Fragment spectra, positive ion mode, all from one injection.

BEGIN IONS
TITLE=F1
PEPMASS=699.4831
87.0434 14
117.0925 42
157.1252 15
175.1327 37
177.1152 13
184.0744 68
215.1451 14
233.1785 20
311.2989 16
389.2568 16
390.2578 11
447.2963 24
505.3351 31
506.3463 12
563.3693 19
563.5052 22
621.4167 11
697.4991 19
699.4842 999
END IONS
A weak lead: PC 30:4, C38H68NO8P, [M+H]+. The selected precursor is its M+1 isotope peak. Retention 9.0 min.

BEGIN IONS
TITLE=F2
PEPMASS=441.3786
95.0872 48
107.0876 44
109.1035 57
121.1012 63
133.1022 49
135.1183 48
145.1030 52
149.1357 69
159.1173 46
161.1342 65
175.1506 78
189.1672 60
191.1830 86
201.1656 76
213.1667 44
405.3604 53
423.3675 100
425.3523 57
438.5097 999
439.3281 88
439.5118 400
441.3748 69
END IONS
The ion is C30H49O2+. A better scan would help confirm this. Some main peaks are unassigned, so the spectrum may be mixed. Retention 8.3 min.

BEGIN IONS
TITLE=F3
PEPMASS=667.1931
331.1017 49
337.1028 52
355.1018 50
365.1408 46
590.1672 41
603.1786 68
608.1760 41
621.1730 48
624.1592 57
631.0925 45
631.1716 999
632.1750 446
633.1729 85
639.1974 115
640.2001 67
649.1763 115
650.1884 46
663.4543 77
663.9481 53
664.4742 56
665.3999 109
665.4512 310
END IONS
Neutral losses: CO to 639.1974, 2 H2O to 631.1716. Retention 9.1 min.

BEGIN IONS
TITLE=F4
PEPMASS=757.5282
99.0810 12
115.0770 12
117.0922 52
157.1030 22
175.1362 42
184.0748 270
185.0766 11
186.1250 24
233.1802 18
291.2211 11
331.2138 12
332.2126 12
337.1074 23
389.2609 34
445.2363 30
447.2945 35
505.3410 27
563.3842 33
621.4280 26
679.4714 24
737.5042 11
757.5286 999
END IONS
Ion formula probably C42H75N2NaO6P+. This ion alone may not settle the call. Retention 9.4 min.
Annotated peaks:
- 99.0810 C6H11O+
- 115.0770 C6H11O2+
- 117.0922 C6H13O2+
- 157.1030 C12H13+
- 186.1250 C11H17NNa+
- 447.2945 C20H45N2NaO5P+
- 757.5286 C42H75N2NaO6P+ precursor

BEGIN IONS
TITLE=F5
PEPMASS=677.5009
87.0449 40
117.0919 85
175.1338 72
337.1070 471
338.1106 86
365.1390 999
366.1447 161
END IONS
Ion formula probably C37H70N2NaO7+. A better scan would help confirm this. Retention 9.0 min.

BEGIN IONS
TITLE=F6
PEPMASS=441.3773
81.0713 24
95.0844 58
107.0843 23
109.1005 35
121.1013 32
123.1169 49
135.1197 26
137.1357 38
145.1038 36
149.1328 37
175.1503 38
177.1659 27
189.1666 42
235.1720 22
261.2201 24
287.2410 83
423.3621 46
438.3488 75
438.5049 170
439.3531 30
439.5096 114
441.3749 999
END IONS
The ion is C30H49O2+. A better scan would help confirm this. Retention 8.9 min.
Annotated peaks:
- 81.0713 C6H9+
- 95.0844 C7H11+
- 107.0843 C8H11+
- 109.1005 C8H13+
- 121.1013 C9H13+
- 123.1169 C9H15+
- 149.1328 C11H17+
- 175.1503 C13H19+
- 177.1659 C13H21+
- 189.1666 C14H21+
- 235.1720 C15H23O2+
- 261.2201 C18H29O+
- 287.2410 C20H31O+
- 423.3621 C30H47O+ loss of H2O
- 441.3749 C30H49O2+ precursor
Possible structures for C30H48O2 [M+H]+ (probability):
- 11-oxo-alpha-amyrin, CC1CCC2(C)CCC3(C)C(=CC(=O)C4C5(C)CCC(O)C(C)(C)C5CCC43C)C2C1C, p=0.12
- none of these, p=0.88

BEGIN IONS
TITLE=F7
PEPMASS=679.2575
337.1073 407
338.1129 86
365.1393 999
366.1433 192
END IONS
Candidate ion formulas, none certain: C33H43O15+ (84% of fragment height); C28H43N2O17+ (84% of fragment height). Retention 8.6 min.

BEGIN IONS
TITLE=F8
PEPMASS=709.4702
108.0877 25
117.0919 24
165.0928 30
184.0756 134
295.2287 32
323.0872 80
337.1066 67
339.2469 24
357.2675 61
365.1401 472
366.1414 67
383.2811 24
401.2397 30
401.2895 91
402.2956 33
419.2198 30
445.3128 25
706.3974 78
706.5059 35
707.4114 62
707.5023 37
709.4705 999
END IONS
Candidate ion formulas, none certain: C43H65O8+ (74% of fragment height). Retention 8.7 min.

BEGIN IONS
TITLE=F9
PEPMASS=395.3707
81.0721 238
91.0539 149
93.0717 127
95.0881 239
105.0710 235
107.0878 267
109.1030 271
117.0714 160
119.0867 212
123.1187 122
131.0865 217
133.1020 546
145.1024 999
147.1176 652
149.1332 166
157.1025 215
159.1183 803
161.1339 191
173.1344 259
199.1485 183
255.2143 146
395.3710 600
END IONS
Likely formula C29H50O2 ([M+H-2H2O]+, ion C29H47+). Likely class: Steroids and steroid derivatives. Retention 9.3 min.
Annotated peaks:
- 81.0721 C6H9+
- 91.0539 C7H7+
- 93.0717 C7H9+
- 105.0710 C8H9+
- 107.0878 C8H11+
- 109.1030 C8H13+
- 117.0714 C9H9+
- 119.0867 C9H11+
- 123.1187 C9H15+
- 131.0865 C10H11+
- 133.1020 C10H13+
- 145.1024 C11H13+
- 147.1176 C11H15+
- 149.1332 C11H17+
- 157.1025 C12H13+
- 159.1183 C12H15+
- 161.1339 C12H17+
- 173.1344 C13H17+
- 199.1485 C15H19+
- 255.2143 C19H27+
- 395.3710 C29H47+ precursor

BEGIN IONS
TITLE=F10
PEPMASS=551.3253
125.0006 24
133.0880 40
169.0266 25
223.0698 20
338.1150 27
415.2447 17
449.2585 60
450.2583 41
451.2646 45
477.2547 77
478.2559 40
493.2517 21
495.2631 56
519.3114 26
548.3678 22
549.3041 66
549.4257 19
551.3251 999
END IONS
Likely formula C33H43FN2O4 ([M+H]+, ion C33H44FN2O4+). A better scan would help confirm this. Retention 8.5 min.
Annotated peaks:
- 169.0266 C6H5N2O4+
- 450.2583 C32H33FN+
- 477.2547 C29H34FN2O3+ loss of C4H10O
- 493.2517 C29H34FN2O4+ loss of C4H10
- 495.2631 C29H36FN2O4+ loss of C4H8
- 551.3251 C33H44FN2O4+ precursor
Possible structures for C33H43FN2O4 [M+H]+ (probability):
- Cc1nc2c(cc(C3CCC(C)(C)CC3)n2C)c(-c2cc(F)c3c(c2C)CCCO3)c1C(OC(C)(C)C)C(=O)O, p=0.27
- none of these, p=0.73

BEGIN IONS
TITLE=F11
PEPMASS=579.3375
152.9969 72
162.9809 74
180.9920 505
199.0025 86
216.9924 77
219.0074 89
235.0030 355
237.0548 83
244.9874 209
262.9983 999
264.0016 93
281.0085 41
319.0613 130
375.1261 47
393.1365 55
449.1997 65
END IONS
Ion formula probably C28H52O10P+. A better scan would help confirm this. Retention 8.3 min.

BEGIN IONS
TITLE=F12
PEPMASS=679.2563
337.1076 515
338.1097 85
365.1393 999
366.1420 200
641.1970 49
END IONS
Candidate ion formulas, none certain: C40H39O10+ (81% of fragment height). Retention 9.1 min.

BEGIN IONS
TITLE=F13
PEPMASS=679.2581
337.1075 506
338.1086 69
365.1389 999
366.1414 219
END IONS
Candidate ion formulas, none certain: C33H43O15+ (81% of fragment height). Retention 9.2 min.

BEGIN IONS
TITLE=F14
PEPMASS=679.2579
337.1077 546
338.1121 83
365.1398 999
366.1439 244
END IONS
Candidate ion formulas, none certain: C31H44NaO15+ (82% of fragment height); C26H48O18P+ (85% of fragment height). Retention 8.5 min.

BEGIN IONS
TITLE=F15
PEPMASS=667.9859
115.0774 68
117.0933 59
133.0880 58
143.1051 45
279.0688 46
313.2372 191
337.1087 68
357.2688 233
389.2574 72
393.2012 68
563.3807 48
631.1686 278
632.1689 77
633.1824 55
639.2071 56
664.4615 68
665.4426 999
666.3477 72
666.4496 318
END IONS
Small ions: 117.0933 C6H13O2+, 115.0774 C6H11O2+. Retention 8.9 min.

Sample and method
Source: Homo sapiens
Mass spectrometer: maXis
Preparation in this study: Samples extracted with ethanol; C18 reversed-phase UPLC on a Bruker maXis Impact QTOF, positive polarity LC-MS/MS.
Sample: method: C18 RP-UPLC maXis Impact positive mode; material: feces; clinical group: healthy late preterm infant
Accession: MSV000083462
